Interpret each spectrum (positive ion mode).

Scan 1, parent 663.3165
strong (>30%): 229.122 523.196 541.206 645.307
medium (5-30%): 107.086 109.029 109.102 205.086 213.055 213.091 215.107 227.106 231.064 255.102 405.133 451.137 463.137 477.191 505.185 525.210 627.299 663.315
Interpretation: Best ion formula, uncertain: C38H47O10+. Elutes at 262 s.
Peak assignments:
107.086 C8H11+
109.029 C6H5O2+
109.102 C8H13+
205.086 C12H13O3+
213.055 C13H9O3+
213.091 C14H13O2+
215.107 C14H15O2+
227.106 C15H15O2+
229.122 C15H17O2+
255.102 C16H15O3+
405.133 C24H21O6+
463.137 C26H23O8+
477.191 C28H29O7+ (loss of C10H18O3)
505.185 C29H29O8+ (loss of C9H18O2)
523.196 C29H31O9+ (loss of C9H16O)
541.206 C29H33O10+ (loss of C9H14)
627.299 C38H43O8+ (loss of 2 H2O)
645.307 C38H45O9+ (loss of H2O)
663.315 C38H47O10+ (precursor)

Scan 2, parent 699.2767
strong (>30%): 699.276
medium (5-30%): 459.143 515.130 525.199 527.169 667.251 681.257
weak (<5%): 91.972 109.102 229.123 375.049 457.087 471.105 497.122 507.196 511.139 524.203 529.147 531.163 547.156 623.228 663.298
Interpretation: C38H44NaO11+; most likely C38H44O11 as [M+Na]+. No structure assigned. Another ion of the same compound would help confirm this. Elutes at 264 s.
Peak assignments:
109.102 C8H13+
229.123 C15H17O2+
471.105 C25H20NaO8+
497.122 C27H22NaO8+
511.139 C28H24NaO8+ (loss of C10H20O3)
515.130 C27H24NaO9+ (loss of C11H20O2)
529.147 C28H26NaO9+ (loss of C10H18O2)
547.156 C28H28NaO10+ (loss of C10H16O)
667.251 C37H40NaO10+ (loss of CH4O)
699.276 C38H44NaO11+ (precursor)

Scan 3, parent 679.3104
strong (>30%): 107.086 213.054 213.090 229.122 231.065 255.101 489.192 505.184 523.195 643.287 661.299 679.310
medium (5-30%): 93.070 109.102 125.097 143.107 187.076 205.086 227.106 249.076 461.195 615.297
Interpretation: C38H47O11+; most likely C38H46O11 as [M+H]+. No structure assigned. Likely class: Benzopyrans. Elutes at 264 s.
Chance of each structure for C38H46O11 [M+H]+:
CC(=CCC12OC(C)(C)C3CC(C=C4C(=O)c5c(O)c6c(c(CC(O)C(C)(C)O)c5OC431)OC(C)(CC=CC(C)(C)O)C=C6)C2=O)OC=O 0.19
something else 0.81
Peak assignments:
93.070 C7H9+
107.086 C8H11+
109.102 C8H13+
125.097 C8H13O+
143.107 C8H15O2+
187.076 C12H11O2+
205.086 C12H13O3+
213.054 C13H9O3+
227.106 C15H15O2+
229.122 C15H17O2+
231.065 C13H11O4+
249.076 C13H13O5+
461.195 C28H29O6+
489.192 C29H29O7+ (loss of C9H18O4)
505.184 C29H29O8+ (loss of C9H18O3)
523.195 C29H31O9+ (loss of C9H16O2)
615.297 C37H43O8+ (loss of CH2O2 + H2O)
661.299 C38H45O10+ (loss of H2O)
679.310 C38H47O11+ (precursor)

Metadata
Sample origin: Garcinia hanburyi
Mass spectrometer: Q Exactive
Material: leaves
Extract: ethyl acetate (100%)
Method: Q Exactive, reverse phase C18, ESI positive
Study: sdiv ecometabolomics toydataset
